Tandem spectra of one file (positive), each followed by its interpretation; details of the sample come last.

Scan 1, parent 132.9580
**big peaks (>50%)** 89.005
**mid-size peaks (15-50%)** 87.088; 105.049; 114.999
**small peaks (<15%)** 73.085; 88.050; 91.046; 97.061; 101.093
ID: Reads as inorganic or metal-containing ion. This scan alone may not settle the call. (p = 0.68). RT = 389 s

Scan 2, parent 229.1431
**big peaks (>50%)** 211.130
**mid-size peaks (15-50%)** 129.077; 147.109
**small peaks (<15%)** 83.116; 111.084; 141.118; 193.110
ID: Best ion formula, uncertain: C12H21O4+. This scan alone may not settle the call. RT = 389 s

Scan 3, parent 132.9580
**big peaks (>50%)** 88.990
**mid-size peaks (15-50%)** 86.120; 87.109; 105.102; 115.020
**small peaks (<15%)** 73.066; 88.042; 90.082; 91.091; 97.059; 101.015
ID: Reads as inorganic or metal-containing ion. This scan alone may not settle the call. (p = 0.71). RT = 390 s

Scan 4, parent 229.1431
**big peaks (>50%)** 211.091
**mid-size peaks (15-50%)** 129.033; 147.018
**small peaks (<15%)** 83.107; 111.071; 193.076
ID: Best ion formula, uncertain: C12H21O4+. This scan alone may not settle the call. Some main peaks are unassigned, so the spectrum may be mixed. RT = 391 s

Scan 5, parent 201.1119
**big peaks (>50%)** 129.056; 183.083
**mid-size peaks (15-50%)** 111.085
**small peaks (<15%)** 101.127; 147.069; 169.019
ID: Best ion formula, uncertain: C10H17O4+. This scan alone may not settle the call. Some main peaks are unassigned, so the spectrum may be mixed. RT = 391 s

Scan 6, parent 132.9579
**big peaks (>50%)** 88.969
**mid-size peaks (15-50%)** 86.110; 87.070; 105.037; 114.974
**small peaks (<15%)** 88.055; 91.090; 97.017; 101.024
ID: Reads as inorganic or metal-containing ion. This scan alone may not settle the call. (p = 0.73). RT = 391 s

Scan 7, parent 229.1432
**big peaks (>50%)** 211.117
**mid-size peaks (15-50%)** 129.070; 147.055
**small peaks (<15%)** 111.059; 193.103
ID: Ion formula C12H21O4+; adduct and structure open. This scan alone may not settle the call. Some main peaks are unassigned, so the spectrum may be mixed. RT = 392 s

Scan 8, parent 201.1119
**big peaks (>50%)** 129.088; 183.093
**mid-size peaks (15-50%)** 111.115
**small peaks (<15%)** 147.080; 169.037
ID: Best ion formula, uncertain: C10H17O4+. This scan alone may not settle the call. Some main peaks are unassigned, so the spectrum may be mixed. RT = 392 s

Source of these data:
Sample origin: Homo sapiens
Instrument: LTQ Orbitrap Velos (Thermo Scientific)
Sample metadata: material: maternal plasma
Study: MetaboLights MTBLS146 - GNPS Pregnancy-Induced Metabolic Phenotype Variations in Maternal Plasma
